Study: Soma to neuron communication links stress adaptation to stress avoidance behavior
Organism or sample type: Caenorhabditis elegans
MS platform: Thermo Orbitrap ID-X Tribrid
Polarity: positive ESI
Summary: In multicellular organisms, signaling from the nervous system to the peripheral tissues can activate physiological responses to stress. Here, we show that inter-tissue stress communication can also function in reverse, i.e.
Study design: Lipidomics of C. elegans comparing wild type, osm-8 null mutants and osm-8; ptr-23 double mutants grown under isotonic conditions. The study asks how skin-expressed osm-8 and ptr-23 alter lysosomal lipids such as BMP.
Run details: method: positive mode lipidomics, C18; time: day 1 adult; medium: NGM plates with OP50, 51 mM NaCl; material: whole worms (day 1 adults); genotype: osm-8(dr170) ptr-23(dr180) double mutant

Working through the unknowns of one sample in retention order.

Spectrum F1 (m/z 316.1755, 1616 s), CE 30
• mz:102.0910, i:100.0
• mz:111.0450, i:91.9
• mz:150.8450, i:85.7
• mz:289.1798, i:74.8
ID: Composition C15H26NO6+; not identified further. A better scan would help confirm this. The spectrum may be mixed.

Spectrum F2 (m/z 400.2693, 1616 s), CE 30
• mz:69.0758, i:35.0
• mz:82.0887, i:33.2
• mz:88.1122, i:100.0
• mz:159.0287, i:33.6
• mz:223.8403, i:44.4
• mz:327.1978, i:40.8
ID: Ion formula probably C21H38NO6+. A better scan would help confirm this. Some main peaks are unassigned, so the spectrum may be mixed. The spectrum may be mixed.

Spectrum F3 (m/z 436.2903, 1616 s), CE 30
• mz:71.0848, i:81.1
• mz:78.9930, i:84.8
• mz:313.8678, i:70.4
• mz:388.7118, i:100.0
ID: Ion formula probably C21H42NO8+. Another ion of the same compound would help confirm this. Some main peaks are unassigned, so the spectrum may be mixed. The spectrum may be mixed.

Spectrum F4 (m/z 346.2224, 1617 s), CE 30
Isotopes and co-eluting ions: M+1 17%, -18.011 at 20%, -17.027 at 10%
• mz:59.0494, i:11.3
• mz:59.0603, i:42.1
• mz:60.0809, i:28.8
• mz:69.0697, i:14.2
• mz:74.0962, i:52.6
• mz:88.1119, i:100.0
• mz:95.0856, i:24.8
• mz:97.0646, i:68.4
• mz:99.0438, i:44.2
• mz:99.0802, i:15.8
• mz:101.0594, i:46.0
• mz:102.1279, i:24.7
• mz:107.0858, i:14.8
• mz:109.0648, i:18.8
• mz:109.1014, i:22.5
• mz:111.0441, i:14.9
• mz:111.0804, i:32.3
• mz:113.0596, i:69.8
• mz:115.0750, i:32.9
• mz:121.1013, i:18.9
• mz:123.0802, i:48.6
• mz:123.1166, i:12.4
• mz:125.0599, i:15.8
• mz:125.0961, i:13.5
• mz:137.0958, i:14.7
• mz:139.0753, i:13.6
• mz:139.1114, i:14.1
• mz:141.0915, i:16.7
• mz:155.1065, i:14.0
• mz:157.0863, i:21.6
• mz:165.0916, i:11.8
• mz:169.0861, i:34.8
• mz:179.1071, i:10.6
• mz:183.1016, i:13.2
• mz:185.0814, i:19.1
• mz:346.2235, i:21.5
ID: Composition C17H32NO6+; not identified further. A better scan would help confirm this. (p = 0.91)

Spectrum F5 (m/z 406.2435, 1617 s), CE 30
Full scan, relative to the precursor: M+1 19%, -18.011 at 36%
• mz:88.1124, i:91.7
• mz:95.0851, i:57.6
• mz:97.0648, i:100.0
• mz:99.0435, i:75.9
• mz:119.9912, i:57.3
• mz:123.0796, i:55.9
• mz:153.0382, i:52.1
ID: Ion formula probably C19H36NO8+. A better scan would help confirm this. (p = 0.87).
Ranked candidates for C19H32O8 [M+NH4]+: C=CC(=O)OCCOCC(CC)(COCCOC)COCCOC(=O)C=C (21%) | not listed (79%)

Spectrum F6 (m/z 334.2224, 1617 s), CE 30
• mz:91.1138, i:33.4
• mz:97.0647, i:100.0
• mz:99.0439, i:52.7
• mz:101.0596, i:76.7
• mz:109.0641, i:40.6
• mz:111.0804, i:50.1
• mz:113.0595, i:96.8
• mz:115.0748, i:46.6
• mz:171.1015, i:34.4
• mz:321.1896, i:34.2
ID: Fragment formulas: 113.0595 C6H9O2+, 101.0596 C5H9O2+, 99.0439 C5H7O2+, 97.0647 C6H9O+. Ion formula probably C16H32NO6+. (p = 0.74) The spectrum may be mixed.

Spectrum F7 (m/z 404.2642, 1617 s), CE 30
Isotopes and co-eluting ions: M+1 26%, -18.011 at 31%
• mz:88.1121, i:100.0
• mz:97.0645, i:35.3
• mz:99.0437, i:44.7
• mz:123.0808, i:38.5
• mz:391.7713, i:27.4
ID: Ion formula probably C20H38NO7+. (p = 0.64)

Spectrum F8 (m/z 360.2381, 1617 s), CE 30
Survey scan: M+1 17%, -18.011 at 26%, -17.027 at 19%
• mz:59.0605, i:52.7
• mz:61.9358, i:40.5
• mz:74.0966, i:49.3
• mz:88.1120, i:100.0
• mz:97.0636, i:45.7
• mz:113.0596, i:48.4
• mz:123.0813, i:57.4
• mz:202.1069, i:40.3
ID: Ion formula probably C18H34NO6+. A better scan would help confirm this. (p = 0.89)

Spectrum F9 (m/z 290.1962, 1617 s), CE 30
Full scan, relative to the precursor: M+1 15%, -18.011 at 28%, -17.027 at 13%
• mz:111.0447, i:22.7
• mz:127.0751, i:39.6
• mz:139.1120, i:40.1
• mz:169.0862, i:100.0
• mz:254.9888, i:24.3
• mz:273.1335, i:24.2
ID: Ion formula probably C14H28NO5+. A better scan would help confirm this. Some main peaks are unassigned, so the spectrum may be mixed.

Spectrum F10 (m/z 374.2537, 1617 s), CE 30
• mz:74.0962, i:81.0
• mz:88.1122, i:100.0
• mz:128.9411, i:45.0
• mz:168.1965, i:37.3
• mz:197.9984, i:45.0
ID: Ion formula probably C19H36NO6+. A better scan would help confirm this. (p = 0.83) The spectrum may be mixed.

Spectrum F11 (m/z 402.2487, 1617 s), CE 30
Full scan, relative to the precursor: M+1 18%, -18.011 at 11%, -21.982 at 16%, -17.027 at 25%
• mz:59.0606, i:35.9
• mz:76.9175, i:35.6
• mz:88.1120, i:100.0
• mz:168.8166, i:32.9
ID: Ion formula probably C20H36NO7+. Another ion of the same compound would help confirm this. Some main peaks are unassigned, so the spectrum may be mixed.

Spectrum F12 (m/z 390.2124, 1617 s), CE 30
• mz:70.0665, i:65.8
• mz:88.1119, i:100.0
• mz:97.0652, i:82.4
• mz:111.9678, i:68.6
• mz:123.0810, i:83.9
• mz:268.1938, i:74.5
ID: Ion formula probably C18H32NO8+. A better scan would help confirm this. (p = 0.86) The spectrum may be mixed.

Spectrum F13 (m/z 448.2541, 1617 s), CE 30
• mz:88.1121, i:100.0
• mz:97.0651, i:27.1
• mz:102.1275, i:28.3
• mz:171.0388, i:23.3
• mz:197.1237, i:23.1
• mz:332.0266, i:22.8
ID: Small ions: 102.1275 C6H16N+, 97.0651 C6H9O+, 88.1121 C5H14N+. The spectrum may be mixed.

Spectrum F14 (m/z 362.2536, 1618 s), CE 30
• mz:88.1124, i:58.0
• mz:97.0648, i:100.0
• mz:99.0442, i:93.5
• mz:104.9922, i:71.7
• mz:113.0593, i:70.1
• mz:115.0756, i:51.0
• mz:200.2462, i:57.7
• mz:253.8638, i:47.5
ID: Ion formula probably C18H36NO6+. (p = 0.81) The spectrum may be mixed.

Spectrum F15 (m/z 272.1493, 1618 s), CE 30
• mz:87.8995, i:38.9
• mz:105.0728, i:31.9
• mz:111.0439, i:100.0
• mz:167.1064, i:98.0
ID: Ion formula probably C13H22NO5+. A better scan would help confirm this. (p = 0.89) The spectrum may be mixed.

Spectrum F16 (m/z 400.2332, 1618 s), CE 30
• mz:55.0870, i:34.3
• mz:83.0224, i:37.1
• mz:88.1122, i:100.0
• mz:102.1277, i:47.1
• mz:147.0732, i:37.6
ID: Ion formula probably C20H34NO7+. A better scan would help confirm this. (p = 0.79) The spectrum may be mixed.
Ranked candidates for C20H33NO7 [M+H]+: candoxatrilat, COCCOCC(CC1(C(=O)NC2CCC(C(=O)O)CC2)CCCC1)C(=O)O (19%) | not listed (81%)
